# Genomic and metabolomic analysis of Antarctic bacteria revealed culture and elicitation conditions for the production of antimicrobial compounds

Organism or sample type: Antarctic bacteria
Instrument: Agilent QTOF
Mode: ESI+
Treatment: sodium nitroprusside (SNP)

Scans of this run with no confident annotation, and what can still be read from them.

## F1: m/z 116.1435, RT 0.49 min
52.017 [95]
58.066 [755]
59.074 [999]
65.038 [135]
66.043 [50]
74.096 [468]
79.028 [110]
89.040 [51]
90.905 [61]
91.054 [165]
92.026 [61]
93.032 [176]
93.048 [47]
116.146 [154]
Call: Likely formula C7H17N ([M+H]+, ion C7H18N+). Likely class: Organonitrogen compounds. A better scan would help confirm this.
Assigned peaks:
m/z 74.096 C4H12N+
m/z 58.066 C3H8N+
Ranked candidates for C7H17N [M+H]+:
Heptylamine, CCCCCCCN (29%)
Tuaminoheptane, CCCCCC(C)N (18%)
methanidyl(dipropyl)azanium, [CH2-][NH+](CCC)CCC (6%)
CCCN(CC)CC (5%)
not listed (42%)

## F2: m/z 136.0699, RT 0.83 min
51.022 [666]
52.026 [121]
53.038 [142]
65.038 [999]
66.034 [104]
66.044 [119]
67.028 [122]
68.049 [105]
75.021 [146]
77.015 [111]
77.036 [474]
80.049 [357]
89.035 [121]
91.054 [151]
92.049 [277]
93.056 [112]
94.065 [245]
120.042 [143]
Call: Formula: undetermined. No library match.

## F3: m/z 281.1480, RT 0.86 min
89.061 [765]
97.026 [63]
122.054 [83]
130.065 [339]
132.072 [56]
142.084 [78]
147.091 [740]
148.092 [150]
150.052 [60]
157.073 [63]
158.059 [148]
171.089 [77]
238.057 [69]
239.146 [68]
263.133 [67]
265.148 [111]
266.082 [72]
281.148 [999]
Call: Small ions: 130.065 C9H8N+, 89.061 C4H9O2+. Commonly read as 130.065 (indole methylene), 89.061 (polyethylene glycol unit), though other structures fit. Tentative formulas, best first: C14H21N2O4+ 0.14. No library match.

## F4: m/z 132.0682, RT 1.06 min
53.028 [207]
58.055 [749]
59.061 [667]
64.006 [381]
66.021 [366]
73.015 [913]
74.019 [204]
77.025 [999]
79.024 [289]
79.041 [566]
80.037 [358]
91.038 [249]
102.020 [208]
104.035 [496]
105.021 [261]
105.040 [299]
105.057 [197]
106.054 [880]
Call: Precursor loses HCN to 105.057, C5H8 to 64.006. Formula: undetermined. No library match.

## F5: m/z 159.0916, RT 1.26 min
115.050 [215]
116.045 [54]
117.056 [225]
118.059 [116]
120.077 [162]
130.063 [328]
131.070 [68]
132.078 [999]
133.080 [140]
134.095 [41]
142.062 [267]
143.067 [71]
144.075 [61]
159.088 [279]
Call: The ion is C10H11N2+. A better scan would help confirm this. Some main peaks are unassigned, so the spectrum may be mixed.

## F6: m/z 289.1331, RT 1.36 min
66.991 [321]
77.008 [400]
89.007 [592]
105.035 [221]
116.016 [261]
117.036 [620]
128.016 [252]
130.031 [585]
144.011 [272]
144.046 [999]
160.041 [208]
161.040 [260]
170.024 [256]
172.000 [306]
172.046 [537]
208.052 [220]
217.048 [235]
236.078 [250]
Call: Formula: undetermined. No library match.

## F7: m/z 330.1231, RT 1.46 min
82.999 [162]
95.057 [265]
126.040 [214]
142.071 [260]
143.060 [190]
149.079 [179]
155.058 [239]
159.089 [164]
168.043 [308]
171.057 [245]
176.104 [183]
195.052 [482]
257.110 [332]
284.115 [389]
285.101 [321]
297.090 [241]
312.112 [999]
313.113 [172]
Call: Precursor loses H2O to 312.112, CH3NO to 285.101. Formula: undetermined. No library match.

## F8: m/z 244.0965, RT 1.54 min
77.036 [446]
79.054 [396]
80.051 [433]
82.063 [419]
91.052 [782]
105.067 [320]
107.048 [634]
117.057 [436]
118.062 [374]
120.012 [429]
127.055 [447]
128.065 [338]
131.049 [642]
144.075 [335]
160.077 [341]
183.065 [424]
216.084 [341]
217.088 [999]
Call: Ion formula probably C14H14NO3+.

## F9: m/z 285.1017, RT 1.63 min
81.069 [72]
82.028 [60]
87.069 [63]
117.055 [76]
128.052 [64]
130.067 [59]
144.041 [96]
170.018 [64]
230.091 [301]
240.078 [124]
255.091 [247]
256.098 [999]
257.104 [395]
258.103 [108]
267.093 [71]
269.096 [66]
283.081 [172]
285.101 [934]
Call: Likely formula C19H12N2O ([M+H]+, ion C19H13N2O+).
Assigned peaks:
m/z 285.101 precursor
m/z 267.093 C19H11N2+
m/z 257.104 C18H13N2+
m/z 255.091 C18H11N2+
m/z 240.078 C18H10N+
m/z 82.028 C4H4NO+
Ranked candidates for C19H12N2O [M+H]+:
FICZ, O=Cc1c2[nH]c3ccccc3c2cc2[nH]c3ccccc3c12 (35%)
O=Cc1c2ccccc2n2ccc3c4ccccc4[nH]c3c12 (3%)
not listed (62%)

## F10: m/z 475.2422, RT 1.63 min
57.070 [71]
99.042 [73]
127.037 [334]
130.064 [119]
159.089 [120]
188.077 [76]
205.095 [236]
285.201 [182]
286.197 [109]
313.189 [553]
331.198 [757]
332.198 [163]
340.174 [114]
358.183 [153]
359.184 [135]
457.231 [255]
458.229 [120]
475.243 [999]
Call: Ion formula probably C25H35N2O7+.
Assigned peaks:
m/z 475.243 precursor
m/z 457.231 C25H33N2O6+
m/z 359.184 C21H27O5+
m/z 358.183 C17H28NO7+
m/z 340.174 C17H26NO6+
m/z 313.189 C19H25N2O2+
m/z 205.095 C11H13N2O2+
m/z 130.064 C9H8N+
m/z 99.042 C5H7O2+
m/z 57.070 C4H9+

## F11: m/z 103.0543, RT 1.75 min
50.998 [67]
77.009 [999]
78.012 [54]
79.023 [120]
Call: Ion formula probably C8H7+. This ion alone may not settle the call. Some main peaks are unassigned, so the spectrum may be mixed.

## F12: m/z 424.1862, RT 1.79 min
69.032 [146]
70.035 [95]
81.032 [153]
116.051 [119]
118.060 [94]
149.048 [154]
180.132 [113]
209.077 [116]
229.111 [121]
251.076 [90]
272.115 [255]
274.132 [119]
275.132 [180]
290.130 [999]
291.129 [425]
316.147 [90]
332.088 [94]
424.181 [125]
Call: Formula: undetermined. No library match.

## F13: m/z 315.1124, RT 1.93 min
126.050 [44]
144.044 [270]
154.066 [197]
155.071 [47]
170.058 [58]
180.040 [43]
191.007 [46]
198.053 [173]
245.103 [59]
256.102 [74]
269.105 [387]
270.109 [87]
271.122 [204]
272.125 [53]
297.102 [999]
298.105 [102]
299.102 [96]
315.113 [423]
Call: Likely formula C20H14N2O2 ([M+H]+, ion C20H15N2O2+).
Assigned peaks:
m/z 315.113 precursor
m/z 297.102 C20H13N2O+
m/z 271.122 C19H15N2+
m/z 269.105 C19H13N2+
m/z 198.053 C12H8NO2+
m/z 170.058 C11H8NO+
m/z 154.066 C11H8N+
m/z 144.044 C9H6NO+
Ranked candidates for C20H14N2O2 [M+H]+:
3,4-bis(1H-indol-3-yl)-2H-furan-5-one, O=C1OCC(c2c[nH]c3ccccc23)=C1c1c[nH]c2ccccc12 (12%)
1,4-bis(1H-indol-2-yl)but-2-ene-1,4-dione, O=C(C=CC(=O)c1cc2ccccc2[nH]1)c1cc2ccccc2[nH]1 (6%)
O=C(O)C1=c2[nH]c3ccccc3c2=Cc2[nH]c3ccccc3c2C1 (in silico) (4%)
not listed (78%)

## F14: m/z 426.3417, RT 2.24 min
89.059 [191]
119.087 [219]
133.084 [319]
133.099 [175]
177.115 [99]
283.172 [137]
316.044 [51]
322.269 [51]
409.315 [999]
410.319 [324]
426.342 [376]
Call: Likely formula C21H44O7 ([M+NH4]+, ion C21H48NO7+). Likely class: Organooxygen compounds.
Assigned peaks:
m/z 426.342 precursor
m/z 409.315 C21H45O7+
m/z 283.172 C12H27O7+
m/z 133.084 C6H13O3+
m/z 89.059 C4H9O2+
Ranked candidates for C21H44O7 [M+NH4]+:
CCCCCCCCCOCCOCCOCCOCCOCCOCCO (34%)
not listed (66%)

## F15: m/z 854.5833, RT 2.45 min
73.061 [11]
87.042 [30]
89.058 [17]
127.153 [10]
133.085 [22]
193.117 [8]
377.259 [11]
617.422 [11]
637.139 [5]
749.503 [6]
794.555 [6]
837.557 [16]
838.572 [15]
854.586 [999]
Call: The ion is C43H84NO15+. A better scan would help confirm this.

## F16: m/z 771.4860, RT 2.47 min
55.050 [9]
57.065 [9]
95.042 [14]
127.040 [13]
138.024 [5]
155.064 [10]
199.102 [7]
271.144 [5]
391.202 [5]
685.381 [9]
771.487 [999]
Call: Ion formula probably C39H72NaO13+. This ion alone may not settle the call.

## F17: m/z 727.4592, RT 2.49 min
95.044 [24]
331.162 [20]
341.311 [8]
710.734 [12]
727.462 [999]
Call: The ion is C37H68NaO12+. This ion alone may not settle the call.

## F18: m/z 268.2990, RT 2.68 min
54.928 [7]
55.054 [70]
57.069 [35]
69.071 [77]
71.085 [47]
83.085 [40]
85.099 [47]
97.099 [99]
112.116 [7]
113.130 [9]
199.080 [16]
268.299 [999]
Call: The ion is C18H38N+. Likely class: Harmala alkaloids.
Assigned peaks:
m/z 268.299 precursor
m/z 83.085 C6H11+
m/z 71.085 C5H11+
m/z 69.071 C5H9+
m/z 57.069 C4H9+
m/z 55.054 C4H7+

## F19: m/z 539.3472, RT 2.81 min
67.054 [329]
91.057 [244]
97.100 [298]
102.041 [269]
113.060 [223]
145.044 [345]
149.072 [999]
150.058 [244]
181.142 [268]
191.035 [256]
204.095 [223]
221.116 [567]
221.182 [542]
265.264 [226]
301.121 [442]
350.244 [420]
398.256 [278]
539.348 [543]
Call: Small ions: 97.100 C7H13+, 67.054 C5H7+. Formula: undetermined. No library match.

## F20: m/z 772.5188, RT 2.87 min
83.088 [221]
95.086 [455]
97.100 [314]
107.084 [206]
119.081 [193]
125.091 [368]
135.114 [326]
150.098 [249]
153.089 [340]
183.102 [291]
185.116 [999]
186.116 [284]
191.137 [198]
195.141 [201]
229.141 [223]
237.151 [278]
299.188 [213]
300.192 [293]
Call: Small ions: 97.100 C7H13+, 95.086 C7H11+. Formula: undetermined. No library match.

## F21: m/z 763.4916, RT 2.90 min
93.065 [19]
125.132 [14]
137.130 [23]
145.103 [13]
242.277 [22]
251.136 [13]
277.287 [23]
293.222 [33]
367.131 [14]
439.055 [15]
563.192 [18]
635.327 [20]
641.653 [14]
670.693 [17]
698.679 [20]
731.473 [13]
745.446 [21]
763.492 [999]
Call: Ion formula probably C38H76KO12+. This ion alone may not settle the call.

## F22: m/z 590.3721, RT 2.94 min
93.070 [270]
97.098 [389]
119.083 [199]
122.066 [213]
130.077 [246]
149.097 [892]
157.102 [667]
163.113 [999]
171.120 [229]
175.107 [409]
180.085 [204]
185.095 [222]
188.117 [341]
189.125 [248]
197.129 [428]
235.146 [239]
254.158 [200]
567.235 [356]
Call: Small ions: 93.070 C7H9+. Formula: undetermined. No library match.

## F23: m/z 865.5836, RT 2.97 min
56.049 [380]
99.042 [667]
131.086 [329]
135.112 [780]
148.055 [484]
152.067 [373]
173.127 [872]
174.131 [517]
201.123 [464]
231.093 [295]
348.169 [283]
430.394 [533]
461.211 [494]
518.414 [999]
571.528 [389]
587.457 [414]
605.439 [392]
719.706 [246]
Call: Small ions: 131.086 C10H11+, 56.049 C3H6N+. Formula: undetermined. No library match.

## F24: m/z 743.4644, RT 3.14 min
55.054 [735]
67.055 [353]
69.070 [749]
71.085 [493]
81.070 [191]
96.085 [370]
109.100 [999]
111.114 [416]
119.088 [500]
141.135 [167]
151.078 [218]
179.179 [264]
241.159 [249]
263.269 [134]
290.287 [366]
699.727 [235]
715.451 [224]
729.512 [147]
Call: Small ions: 81.070 C6H9+, 71.085 C5H11+, 69.070 C5H9+, 67.055 C5H7+, 55.054 C4H7+. Formula: undetermined. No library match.

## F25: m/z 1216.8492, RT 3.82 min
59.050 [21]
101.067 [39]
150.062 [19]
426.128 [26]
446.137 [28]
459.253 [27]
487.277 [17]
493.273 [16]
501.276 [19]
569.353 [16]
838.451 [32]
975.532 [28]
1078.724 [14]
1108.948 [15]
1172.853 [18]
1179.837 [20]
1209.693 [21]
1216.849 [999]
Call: Precursor loses CO2 to 1172.853. Small ions: 59.050 C3H7O+. Formula: undetermined. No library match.

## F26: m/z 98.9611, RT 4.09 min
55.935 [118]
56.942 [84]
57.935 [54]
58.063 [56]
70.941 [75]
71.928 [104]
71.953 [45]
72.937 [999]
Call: Likely inorganic or metal-containing ion.
